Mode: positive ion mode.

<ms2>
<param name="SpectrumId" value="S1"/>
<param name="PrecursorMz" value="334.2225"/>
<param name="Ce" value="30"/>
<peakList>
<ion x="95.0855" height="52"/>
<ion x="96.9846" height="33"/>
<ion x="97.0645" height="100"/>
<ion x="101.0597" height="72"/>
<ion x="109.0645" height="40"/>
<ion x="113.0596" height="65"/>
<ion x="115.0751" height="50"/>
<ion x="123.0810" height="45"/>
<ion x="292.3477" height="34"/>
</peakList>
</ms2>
Likely formula C16H28O6 ([M+NH4]+, ion C16H32NO6+). Confidence 0.72. The spectrum may be mixed. Retention time: 250 s.
Peak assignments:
95.0855 = C7H11+
97.0645 = C6H9O+
101.0597 = C5H9O2+
109.0645 = C7H9O+
113.0596 = C6H9O2+
115.0751 = C6H11O2+
123.0810 = C8H11O+

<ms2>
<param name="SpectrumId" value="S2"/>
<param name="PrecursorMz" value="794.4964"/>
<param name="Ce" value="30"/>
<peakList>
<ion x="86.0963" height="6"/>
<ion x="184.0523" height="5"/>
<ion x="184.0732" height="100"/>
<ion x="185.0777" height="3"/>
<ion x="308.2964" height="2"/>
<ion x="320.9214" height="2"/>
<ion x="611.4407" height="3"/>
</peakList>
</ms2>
Likely the lipid PS 37:6 (C43H72NO10P, [M+H]+). Confidence 0.70. Retention time: 251 s.
Peak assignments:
86.0963 = C5H12N+
184.0732 = C5H15NO4P+

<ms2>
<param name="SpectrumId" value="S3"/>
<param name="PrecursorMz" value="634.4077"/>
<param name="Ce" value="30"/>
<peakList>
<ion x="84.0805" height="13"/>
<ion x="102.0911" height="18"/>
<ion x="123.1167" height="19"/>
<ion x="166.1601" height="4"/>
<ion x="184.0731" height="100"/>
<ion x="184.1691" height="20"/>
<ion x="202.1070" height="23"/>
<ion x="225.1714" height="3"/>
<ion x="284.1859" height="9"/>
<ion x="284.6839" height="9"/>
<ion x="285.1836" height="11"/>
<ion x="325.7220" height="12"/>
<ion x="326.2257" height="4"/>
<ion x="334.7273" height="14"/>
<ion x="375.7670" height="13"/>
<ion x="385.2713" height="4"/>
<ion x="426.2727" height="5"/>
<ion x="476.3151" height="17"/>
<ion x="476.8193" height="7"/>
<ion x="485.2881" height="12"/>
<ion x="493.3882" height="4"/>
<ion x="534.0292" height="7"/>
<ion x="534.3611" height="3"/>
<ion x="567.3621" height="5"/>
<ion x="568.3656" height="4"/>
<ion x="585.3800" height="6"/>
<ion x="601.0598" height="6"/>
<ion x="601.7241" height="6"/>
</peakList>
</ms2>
Tentative composition C32H61NO9P+. Confidence 0.56. The spectrum may be mixed. Retention time: 251 s.
Peak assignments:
84.0805 = C5H10N+
102.0911 = C5H12NO+
123.1167 = C9H15+
184.0731 = C5H15NO4P+
184.1691 = C11H22NO+
202.1070 = C9H16NO4+
284.1859 = C15H26NO4+
285.1836 = C19H25O2+
385.2713 = C18H42O6P+
485.2881 = C25H44NO6P+•

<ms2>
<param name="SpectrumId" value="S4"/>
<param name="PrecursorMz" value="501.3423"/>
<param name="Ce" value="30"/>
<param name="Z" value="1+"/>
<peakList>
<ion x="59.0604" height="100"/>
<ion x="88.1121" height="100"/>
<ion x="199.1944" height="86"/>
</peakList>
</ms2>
The ion is C27H49O8+. This scan alone may not settle the call. The spectrum may be mixed. Retention time: 251 s.

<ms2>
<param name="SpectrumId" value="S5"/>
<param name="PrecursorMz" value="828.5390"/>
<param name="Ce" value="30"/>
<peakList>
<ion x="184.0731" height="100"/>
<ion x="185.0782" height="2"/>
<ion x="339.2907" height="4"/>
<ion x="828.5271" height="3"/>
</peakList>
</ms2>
[M+H]+ of C44H78NO11P; a weak lead is CCCCCC=CCC1C(=CC2OC2CCCC(=O)OC(COC(=O)CCCCCCCCCCCCCCC)COP(=O)([O-])OCC[N+](C)(C)C)C(=O)CC1O or something close to it. Class: Glycerophospholipids. Confidence 0.50. Retention time: 250 s.
Ranked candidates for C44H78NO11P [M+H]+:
CCCCCC=CCC1C(=CC2OC2CCCC(=O)OC(COC(=O)CCCCCCCCCCCCCCC)COP(=O)([O-])OCC[N+](C)(C)C)C(=O)CC1O 0.41
CCCCCCC=CCCCCCCCC(=O)OCC(COP(=O)([O-])OCC[N+](C)(C)C)OC(=O)CCCC=CCC1C(=O)CC(O)C1C=CC(O)CCCCC 0.03
none of these 0.56
Peak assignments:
184.0731 = C5H15NO4P+
828.5271 = C44H79NO11P+ (precursor)

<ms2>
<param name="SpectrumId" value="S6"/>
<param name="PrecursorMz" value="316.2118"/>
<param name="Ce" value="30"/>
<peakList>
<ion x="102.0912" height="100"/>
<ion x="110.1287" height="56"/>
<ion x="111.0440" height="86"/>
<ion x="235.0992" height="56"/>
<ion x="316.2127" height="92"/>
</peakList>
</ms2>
Tentative composition C16H30NO5+. Confidence 0.64. The spectrum may be mixed. Retention time: 251 s.
Peak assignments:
102.0912 = C5H12NO+
111.0440 = C6H7O2+
316.2127 = C16H30NO5+ (precursor)

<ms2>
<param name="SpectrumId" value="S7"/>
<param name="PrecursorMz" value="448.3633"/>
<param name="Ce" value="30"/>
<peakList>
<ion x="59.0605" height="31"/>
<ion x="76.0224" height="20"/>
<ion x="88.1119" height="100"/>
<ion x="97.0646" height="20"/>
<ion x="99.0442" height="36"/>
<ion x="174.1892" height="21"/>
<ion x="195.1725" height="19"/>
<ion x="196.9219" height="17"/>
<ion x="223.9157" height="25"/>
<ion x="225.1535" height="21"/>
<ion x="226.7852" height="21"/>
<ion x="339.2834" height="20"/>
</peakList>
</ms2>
Tentative composition C24H50NO6+. This scan alone may not settle the call. Much of the strong signal is not assigned to this ion. The spectrum may be mixed. Retention time: 251 s.

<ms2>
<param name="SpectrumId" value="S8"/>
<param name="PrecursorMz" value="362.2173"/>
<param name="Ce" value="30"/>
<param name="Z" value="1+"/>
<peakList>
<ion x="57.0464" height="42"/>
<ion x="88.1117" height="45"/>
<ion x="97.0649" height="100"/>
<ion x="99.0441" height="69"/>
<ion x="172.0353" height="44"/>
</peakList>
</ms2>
The ion is C17H32NO7+. This scan alone may not settle the call. Confidence 0.93. Retention time: 251 s.
Peak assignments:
97.0649 = C6H9O+
99.0441 = C5H7O2+
172.0353 = C7H8O5+•

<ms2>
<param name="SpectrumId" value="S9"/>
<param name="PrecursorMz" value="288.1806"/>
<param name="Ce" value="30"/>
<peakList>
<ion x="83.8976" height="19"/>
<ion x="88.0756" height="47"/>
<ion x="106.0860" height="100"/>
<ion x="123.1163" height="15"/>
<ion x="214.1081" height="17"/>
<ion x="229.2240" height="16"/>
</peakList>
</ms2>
Tentative composition C14H26NO5+. Confidence 0.65. The spectrum may be mixed. Retention time: 250 s.
Peak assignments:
88.0756 = C4H10NO+
106.0860 = C4H12NO2+ (C10H14O3 lost)
123.1163 = C9H15+ (C5H11NO5 lost)

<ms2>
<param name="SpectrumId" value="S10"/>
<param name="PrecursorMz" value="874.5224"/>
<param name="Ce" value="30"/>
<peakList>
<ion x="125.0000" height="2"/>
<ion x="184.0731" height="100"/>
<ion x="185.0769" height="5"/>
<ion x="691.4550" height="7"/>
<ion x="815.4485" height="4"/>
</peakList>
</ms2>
Tentative composition C46H78NNaO11P+. Another ion of the same compound would help confirm this. Confidence 0.78. Retention time: 250 s.

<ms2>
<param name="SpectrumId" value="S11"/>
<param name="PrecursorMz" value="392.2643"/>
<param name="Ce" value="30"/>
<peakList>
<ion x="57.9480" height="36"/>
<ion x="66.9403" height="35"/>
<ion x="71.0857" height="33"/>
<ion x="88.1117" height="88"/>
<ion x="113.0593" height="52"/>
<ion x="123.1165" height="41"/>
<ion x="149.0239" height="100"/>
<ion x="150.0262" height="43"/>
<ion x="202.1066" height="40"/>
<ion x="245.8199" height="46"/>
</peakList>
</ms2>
Tentative composition C19H38NO7+. Another ion of the same compound would help confirm this. Confidence 0.72. The spectrum may be mixed. Retention time: 251 s.
Peak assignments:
71.0857 = C5H11+
88.1117 = C5H14N+
113.0593 = C6H9O2+
123.1165 = C9H15+
149.0239 = C8H5O3+
202.1066 = C9H16NO4+ (C10H22O3 lost)

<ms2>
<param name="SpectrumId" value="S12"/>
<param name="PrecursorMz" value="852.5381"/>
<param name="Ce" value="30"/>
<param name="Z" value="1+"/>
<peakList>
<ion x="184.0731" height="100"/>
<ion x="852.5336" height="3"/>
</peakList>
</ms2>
Tentative composition C46H79NO11P+. Confidence 0.81. Retention time: 251 s.
Peak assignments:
184.0731 = C5H15NO4P+
852.5336 = C46H79NO11P+ (precursor)

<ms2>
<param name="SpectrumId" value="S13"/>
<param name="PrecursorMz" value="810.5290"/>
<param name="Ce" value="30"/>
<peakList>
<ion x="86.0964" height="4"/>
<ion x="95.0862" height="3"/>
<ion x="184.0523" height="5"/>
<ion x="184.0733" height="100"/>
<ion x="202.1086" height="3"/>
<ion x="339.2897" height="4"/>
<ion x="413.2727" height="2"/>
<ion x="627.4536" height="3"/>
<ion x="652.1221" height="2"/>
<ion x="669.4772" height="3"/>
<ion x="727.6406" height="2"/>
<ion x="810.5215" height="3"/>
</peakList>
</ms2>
Likely formula C44H76NO10P ([M+H]+, ion C44H77NO10P+). Class: Glycerophospholipids. Confidence 0.87. Retention time: 250 s.
Ranked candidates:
CCCCCCCCCCCCCCCC(=O)OCC(COP(=O)([O-])OCC[N+](C)(C)C)OC(=O)CCCC=CCC1C=CC(=O)C1=CC1OC1CCCCC as [M+H]+ 0.04
CCCCCC=CC=CC(=O)CCCCCCCC(=O)OC(COC(=O)CCCCCCCCc1oc(CCC)c(C)c1C)COP(=O)(O)OCC[N+](C)(C)C as [M+H]+ 0.03
CCC=CCC(O)C=CC=CCCCCCCCC(=O)OC(COC(=O)CCCCCCCCc1oc(CCC)c(C)c1C)COP(=O)(O)OCC[N+](C)(C)C as [M+H]+ 0.03
CCC=CCC(O)C=CC=CCCCCCCCC(=O)OCC(COP(=O)(O)OCC[N+](C)(C)C)OC(=O)CCCCCCCCc1oc(CCC)c(C)c1C as [M+H]+ 0.03
none of these 0.87
Peak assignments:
184.0733 = C5H15NO4P+
339.2897 = C21H39O3+
810.5215 = C44H77NO10P+ (precursor)

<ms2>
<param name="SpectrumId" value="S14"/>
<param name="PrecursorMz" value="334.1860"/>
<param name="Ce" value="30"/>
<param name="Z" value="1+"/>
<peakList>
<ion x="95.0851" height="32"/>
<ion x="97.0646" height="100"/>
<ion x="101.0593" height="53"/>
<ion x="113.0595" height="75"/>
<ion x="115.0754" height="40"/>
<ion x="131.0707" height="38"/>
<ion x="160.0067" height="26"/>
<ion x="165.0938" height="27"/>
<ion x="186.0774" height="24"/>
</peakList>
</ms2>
Likely formula C15H24O7 ([M+NH4]+, ion C15H28NO7+). Confidence 0.77. Retention time: 251 s.
Peak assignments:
95.0851 = C7H11+
97.0646 = C6H9O+
101.0593 = C5H9O2+
113.0595 = C6H9O2+
115.0754 = C6H11O2+
131.0707 = C6H11O3+

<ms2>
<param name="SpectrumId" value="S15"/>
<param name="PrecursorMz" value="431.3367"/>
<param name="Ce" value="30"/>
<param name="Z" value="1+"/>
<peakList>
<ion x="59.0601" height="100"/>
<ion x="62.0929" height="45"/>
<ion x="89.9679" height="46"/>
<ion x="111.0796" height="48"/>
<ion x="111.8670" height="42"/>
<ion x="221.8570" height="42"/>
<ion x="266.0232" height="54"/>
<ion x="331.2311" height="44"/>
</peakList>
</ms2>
The ion is C24H47O6+. This scan alone may not settle the call. Much of the strong signal is not assigned to this ion. The spectrum may be mixed. Retention time: 251 s.

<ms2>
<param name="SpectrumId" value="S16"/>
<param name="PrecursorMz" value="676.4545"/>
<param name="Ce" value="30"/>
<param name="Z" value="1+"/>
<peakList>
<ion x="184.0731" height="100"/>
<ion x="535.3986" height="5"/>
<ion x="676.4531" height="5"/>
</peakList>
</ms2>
Tentative composition C35H67NO9P+. Confidence 0.72. Retention time: 251 s.
Peak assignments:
184.0731 = C5H15NO4P+
535.3986 = C32H55O6+ (C3H12NO3P lost)
676.4531 = C35H67NO9P+ (precursor)

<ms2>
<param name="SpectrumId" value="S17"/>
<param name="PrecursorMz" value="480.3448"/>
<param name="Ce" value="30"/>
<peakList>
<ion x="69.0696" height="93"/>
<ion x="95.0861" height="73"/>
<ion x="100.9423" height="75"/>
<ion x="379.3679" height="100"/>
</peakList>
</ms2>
The ion is C26H51KNO4+. Another ion of the same compound would help confirm this. The spectrum may be mixed. Retention time: 251 s.

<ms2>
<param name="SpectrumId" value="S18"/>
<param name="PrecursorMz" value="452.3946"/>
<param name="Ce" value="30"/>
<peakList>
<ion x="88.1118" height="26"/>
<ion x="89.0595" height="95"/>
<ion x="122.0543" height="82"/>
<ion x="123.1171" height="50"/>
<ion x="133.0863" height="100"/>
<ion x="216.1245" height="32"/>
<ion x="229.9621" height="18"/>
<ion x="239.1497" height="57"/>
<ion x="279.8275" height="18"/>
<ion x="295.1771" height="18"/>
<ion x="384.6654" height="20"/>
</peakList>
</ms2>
Tentative composition C24H54NO6+. Confidence 0.55. The spectrum may be mixed. Retention time: 251 s.
Peak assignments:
123.1171 = C9H15+

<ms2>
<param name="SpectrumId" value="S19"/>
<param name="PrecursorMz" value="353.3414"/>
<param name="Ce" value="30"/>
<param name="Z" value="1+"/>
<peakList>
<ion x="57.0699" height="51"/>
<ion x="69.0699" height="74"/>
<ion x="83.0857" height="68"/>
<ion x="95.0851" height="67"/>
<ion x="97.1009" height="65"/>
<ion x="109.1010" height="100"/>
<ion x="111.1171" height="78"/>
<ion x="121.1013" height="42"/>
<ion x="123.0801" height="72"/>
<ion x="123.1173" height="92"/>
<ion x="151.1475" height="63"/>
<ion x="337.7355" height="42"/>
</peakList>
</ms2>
Likely formula C23H44O2 ([M+H]+, ion C23H45O2+). Confidence 0.83. Retention time: 251 s.
Peak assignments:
57.0699 = C4H9+
69.0699 = C5H9+
83.0857 = C6H11+
95.0851 = C7H11+
97.1009 = C7H13+
109.1010 = C8H13+
111.1171 = C8H15+
121.1013 = C9H13+
123.0801 = C8H11O+
123.1173 = C9H15+
151.1475 = C11H19+

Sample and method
Organism or sample type: Caenorhabditis elegans
MS platform: Thermo Orbitrap ID-X Tribrid
Study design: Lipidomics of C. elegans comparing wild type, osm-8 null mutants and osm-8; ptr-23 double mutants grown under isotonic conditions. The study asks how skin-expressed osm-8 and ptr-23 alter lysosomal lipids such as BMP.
Time: day 1 adult
Method: positive mode lipidomics, C18
Genotype: wild type
Medium: NGM plates with OP50, 51 mM NaCl
Material: whole worms (day 1 adults)
Title: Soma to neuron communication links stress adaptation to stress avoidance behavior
